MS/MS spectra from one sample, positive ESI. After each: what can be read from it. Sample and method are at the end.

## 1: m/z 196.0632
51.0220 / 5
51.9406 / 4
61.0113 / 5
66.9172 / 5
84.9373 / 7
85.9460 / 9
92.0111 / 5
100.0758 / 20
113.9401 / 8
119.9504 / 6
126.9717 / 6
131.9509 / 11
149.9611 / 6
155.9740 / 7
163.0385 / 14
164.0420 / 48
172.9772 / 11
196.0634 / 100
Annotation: Peaks explained: 100.0758 C5H10NO+, 61.0113 C2H5S+, 51.0220 C4H3+. Best ion formula, uncertain: C6H14NO4S+. Retention time: 333 s.

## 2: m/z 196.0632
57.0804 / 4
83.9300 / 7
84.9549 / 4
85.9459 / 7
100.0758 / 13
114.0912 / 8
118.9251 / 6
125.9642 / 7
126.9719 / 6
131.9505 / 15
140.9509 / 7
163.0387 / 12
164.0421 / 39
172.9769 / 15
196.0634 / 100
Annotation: Best ion formula, uncertain: C6H14NO4S+. Retention time: 316 s.

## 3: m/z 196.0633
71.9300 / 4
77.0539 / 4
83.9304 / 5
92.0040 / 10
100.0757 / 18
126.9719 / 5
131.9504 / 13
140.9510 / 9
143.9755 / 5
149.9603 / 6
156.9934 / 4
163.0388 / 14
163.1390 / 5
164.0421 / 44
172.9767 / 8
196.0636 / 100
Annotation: Best ion formula, uncertain: C6H14NO4S+. Retention time: 327 s.

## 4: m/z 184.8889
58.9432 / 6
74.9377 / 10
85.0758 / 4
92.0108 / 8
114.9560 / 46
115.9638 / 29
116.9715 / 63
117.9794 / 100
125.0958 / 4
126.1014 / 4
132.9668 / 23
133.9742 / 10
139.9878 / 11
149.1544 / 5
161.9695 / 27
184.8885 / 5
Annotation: Reads as inorganic or metal-containing ion. Retention time: 390 s.

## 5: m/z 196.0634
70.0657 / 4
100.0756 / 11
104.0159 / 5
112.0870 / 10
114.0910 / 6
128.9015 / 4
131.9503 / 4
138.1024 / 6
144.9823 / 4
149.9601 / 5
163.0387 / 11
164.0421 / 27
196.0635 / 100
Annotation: Best ion formula, uncertain: C6H14NO4S+. Retention time: 384 s.

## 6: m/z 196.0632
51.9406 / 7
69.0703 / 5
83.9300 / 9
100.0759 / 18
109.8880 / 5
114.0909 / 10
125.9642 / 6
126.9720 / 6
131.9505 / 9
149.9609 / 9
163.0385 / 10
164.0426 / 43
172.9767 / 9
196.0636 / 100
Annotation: Assigned ions: 114.0909 C6H12NO+, 100.0759 C5H10NO+, 69.0703 C5H9+. Best ion formula, uncertain: C6H14NO4S+. Retention time: 346 s.

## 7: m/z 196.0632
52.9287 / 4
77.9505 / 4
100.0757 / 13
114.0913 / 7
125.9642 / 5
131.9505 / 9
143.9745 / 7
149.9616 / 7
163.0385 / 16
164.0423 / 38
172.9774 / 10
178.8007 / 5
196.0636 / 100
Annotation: Assigned ions: 114.0913 C6H12NO+, 100.0757 C5H10NO+. Best ion formula, uncertain: C6H14NO4S+. Retention time: 343 s.

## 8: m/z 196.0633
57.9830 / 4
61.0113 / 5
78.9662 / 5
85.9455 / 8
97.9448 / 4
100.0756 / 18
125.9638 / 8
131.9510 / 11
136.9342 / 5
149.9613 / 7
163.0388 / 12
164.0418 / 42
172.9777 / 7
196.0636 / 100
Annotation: Main product ions: 100.0756 C5H10NO+, 61.0113 C2H5S+. Best ion formula, uncertain: C6H14NO4S+. Retention time: 314 s.

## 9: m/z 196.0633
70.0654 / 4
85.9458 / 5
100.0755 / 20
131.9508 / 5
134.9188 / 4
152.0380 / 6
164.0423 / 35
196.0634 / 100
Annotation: Peaks explained: 152.0380 C4H10NO3S+, 100.0755 C5H10NO+. Best ion formula, uncertain: C6H14NO4S+. Retention time: 377 s.

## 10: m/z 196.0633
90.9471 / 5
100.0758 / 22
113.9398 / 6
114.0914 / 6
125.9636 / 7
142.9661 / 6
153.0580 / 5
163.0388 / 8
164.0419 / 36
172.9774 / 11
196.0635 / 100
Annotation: Main product ions: 114.0914 C6H12NO+, 100.0758 C5H10NO+. Best ion formula, uncertain: C6H14NO4S+. Retention time: 350 s.

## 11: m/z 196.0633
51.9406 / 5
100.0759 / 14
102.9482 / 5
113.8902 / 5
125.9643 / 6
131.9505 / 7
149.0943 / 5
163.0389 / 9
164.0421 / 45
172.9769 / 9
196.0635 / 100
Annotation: Best ion formula, uncertain: C6H14NO4S+. Retention time: 353 s.

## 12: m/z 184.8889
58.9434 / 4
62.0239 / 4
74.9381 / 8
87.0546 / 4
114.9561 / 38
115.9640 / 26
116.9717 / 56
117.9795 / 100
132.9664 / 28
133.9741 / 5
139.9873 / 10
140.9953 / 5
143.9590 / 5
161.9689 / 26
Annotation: Reads as inorganic or metal-containing ion. Retention time: 382 s.

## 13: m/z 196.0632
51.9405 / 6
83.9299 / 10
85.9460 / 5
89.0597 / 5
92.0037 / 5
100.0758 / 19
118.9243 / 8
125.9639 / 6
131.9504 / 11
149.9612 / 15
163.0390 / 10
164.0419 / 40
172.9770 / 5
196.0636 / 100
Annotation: Assigned ions: 100.0758 C5H10NO+, 89.0597 C4H9O2+. Best ion formula, uncertain: C6H14NO4S+. Retention time: 330 s.

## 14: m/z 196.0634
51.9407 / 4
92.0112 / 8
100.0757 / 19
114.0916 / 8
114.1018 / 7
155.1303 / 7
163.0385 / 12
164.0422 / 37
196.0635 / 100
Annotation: Fragment formulas: 114.0916 C6H12NO+, 100.0757 C5H10NO+. Best ion formula, uncertain: C6H14NO4S+. Retention time: 379 s.

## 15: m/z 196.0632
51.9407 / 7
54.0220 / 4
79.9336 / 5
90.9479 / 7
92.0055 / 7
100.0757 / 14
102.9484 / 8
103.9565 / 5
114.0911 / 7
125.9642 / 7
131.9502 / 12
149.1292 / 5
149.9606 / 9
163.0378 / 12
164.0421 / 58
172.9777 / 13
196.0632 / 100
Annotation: Assigned ions: 114.0911 C6H12NO+, 100.0757 C5H10NO+. Best ion formula, uncertain: C6H14NO4S+. Retention time: 322 s.

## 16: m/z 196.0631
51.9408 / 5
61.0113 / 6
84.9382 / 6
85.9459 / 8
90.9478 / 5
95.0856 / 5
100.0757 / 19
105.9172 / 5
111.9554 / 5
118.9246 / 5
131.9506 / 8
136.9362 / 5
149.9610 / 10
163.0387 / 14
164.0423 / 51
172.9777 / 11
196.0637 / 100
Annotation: Main product ions: 100.0757 C5H10NO+, 61.0113 C2H5S+. Best ion formula, uncertain: C6H14NO4S+. Retention time: 319 s.

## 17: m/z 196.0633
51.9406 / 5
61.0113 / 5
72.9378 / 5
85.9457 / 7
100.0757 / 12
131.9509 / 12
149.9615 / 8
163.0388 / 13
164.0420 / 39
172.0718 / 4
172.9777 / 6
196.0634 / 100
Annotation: Main product ions: 100.0757 C5H10NO+, 61.0113 C2H5S+. Best ion formula, uncertain: C6H14NO4S+. Retention time: 324 s.

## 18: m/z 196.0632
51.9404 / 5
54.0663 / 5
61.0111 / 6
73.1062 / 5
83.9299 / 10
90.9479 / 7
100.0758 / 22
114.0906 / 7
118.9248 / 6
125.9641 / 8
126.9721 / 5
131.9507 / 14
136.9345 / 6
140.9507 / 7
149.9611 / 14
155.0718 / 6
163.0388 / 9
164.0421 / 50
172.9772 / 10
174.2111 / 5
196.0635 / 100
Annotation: Fragment formulas: 114.0906 C6H12NO+, 100.0758 C5H10NO+, 61.0111 C2H5S+. Best ion formula, uncertain: C6H14NO4S+. Retention time: 311 s.

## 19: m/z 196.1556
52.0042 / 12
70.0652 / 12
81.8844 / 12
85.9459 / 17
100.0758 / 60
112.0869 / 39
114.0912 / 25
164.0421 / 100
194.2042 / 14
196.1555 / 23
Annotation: Composition C9H18N5+; not identified further. This scan alone may not settle the call. Retention time: 389 s.

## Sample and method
Mass spectrometer: LTQ Orbitrap
Preparation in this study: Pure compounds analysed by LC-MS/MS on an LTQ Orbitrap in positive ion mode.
Material: pure plant-isolated natural compound
Run type: standard
Method: LTQ Orbitrap, positive mode
Project: MSMS-Chooser-[PF078-Stds-01]
